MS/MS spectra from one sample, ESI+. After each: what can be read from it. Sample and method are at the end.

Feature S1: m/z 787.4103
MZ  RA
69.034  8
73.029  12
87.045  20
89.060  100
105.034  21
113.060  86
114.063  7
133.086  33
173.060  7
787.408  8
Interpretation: Low-mass fragments fit 89.060 C4H9O2+, 87.045 C4H7O2+, 73.029 C3H5O2+. No confident formula. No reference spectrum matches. Retention 11.6 min.

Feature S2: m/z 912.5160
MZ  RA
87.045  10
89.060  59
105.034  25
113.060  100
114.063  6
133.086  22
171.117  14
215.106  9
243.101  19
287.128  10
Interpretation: Low-mass fragments fit 89.060 C4H9O2+, 87.045 C4H7O2+. No confident formula. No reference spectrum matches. Retention 11.6 min.

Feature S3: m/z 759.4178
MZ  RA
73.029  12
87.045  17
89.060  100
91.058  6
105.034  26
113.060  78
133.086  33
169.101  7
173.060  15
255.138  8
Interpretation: Low-mass fragments fit 89.060 C4H9O2+, 87.045 C4H7O2+, 73.029 C3H5O2+. Ranked ion formulas (unconfirmed): C38H63O15+, score 0.24. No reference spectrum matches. Retention 11.6 min.

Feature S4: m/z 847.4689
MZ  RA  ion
69.034  6  C4H5O+
73.029  11  C3H5O2+
87.045  20  C4H7O2+
89.060  100  C4H9O2+
105.034  28  C7H5O+
113.060  80  C6H9O2+
114.063  5
133.086  32
169.101  5  C13H13+
173.060  12
Interpretation: Best ion formula, uncertain: C42H71O17+. Retention 11.6 min.

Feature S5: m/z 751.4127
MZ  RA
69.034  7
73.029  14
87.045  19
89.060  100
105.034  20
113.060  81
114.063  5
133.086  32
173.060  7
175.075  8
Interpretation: Low-mass fragments fit 89.060 C4H9O2+, 87.045 C4H7O2+, 73.029 C3H5O2+. Ranked ion formulas (unconfirmed): C36H63O16+, score 0.20. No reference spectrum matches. Retention 11.6 min.

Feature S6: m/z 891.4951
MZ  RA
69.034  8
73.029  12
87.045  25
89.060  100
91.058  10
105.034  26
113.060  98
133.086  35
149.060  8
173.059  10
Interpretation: Low-mass fragments fit 89.060 C4H9O2+, 87.045 C4H7O2+, 73.029 C3H5O2+. No confident formula. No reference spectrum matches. Retention 11.7 min.

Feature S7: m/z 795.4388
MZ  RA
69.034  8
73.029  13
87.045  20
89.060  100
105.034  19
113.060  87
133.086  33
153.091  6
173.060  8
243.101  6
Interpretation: Low-mass fragments fit 89.060 C4H9O2+, 87.045 C4H7O2+, 73.029 C3H5O2+. No confident formula. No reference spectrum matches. Retention 11.7 min.

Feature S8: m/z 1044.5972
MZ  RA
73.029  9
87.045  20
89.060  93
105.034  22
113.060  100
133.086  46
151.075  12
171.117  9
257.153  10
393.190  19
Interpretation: Low-mass fragments fit 89.060 C4H9O2+, 87.045 C4H7O2+, 73.029 C3H5O2+. No confident formula. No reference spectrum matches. Retention 11.7 min.

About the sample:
Organism: Theonella swinhoei
MS platform: Q Exactive
Strain: yellow chemotype
Study: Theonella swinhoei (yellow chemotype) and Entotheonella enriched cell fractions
